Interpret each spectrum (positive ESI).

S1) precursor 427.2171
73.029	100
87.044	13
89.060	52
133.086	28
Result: Small ions: 89.060 C4H9O2+, 87.044 C4H7O2+, 73.029 C3H5O2+. Tentative formulas, best first: C18H35O11+ (score 0.41, explains 73%). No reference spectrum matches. It comes off at 6 s.

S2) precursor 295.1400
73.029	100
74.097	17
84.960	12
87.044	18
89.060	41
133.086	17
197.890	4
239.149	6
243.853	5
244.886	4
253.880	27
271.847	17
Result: Small ions: 89.060 C4H9O2+, 87.044 C4H7O2+, 74.097 C4H12N+, 73.029 C3H5O2+. Formula: undetermined. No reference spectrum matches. It comes off at 9 s.

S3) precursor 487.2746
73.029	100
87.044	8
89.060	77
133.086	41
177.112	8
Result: Best ion formula, uncertain: C21H43O12+. It comes off at 7 s.
Peak assignments: 177.112 = C8H17O4+; 89.060 = C4H9O2+; 87.044 = C4H7O2+; 73.029 = C3H5O2+
Ranked candidates for C21H42O12 [M+H]+: 0.14 O=COCCOCCOCCOCCOCCOCCOCCOCCOCCOCCO (in silico); 0.86 none of these

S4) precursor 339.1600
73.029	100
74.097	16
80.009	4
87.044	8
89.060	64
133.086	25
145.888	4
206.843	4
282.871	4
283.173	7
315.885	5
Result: Small ions: 89.060 C4H9O2+, 87.044 C4H7O2+, 74.097 C4H12N+, 73.029 C3H5O2+. Formula: undetermined. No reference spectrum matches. It comes off at 9 s.

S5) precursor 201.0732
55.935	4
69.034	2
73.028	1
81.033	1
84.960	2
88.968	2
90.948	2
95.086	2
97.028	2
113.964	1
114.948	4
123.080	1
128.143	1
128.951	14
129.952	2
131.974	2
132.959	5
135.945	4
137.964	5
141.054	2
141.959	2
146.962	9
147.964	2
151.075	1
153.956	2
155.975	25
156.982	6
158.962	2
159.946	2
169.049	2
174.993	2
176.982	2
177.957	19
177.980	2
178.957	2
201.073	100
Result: Reads as inorganic or metal-containing ion. It comes off at 10 s.

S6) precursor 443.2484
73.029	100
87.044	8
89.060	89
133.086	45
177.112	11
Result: Ion C19H39O11+, likely [M+H]+ of C19H38O11; structure open. It comes off at 4 s.
Peak assignments: 177.112 = C8H17O4+; 89.060 = C4H9O2+; 87.044 = C4H7O2+; 73.029 = C3H5O2+
Ranked candidates for C19H38O11 [M+H]+: 0.17 O=COCCOCCOCCOCCOCCOCCOCCOCCOCCO (in silico); 0.05 O=C(O)CCOCCOCCOCCOCCOCCOCCOCCOCCO; 0.78 none of these

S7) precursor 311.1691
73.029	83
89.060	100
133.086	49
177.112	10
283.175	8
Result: Likely O=COCCOCCOCCOCCOCCOCCO (C13H26O8, [M+H]+). Likely class: Carboxylic acids and derivatives. It comes off at 3 s.
Peak assignments: 283.175 = C12H27O7+ (CO lost); 177.112 = C8H17O4+ (*CCOCCOCCOCCO); 89.060 = C4H9O2+ (*CCOCCO); 73.029 = C3H5O2+
Ranked candidates for C13H26O8 [M+H]+: 0.71 O=COCCOCCOCCOCCOCCOCCO; 0.03 O=C(O)CCOCCOCCOCCOCCOCCO; 0.26 none of these

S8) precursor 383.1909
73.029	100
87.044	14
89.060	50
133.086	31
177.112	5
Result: Best ion formula, uncertain: C16H31O10+. It comes off at 5 s.
Peak assignments: 177.112 = C8H17O4+; 89.060 = C4H9O2+; 87.044 = C4H7O2+; 73.029 = C3H5O2+
Ranked candidates for C16H30O10 [M+H]+: 0.11 O=C(O)CCOCCOCCOCCOCCOCCOCCC(=O)O; 0.05 O=COCCOCCOCCOCCOCCOCCOCCOC=O (in silico); 0.84 none of these

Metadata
Instrument: Q Exactive
Study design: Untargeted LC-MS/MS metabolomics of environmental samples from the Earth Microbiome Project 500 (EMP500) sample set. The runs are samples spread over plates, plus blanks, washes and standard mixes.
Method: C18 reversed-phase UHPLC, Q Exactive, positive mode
Run type: blank
Study: EMP 500 Metabolomics
Keywords: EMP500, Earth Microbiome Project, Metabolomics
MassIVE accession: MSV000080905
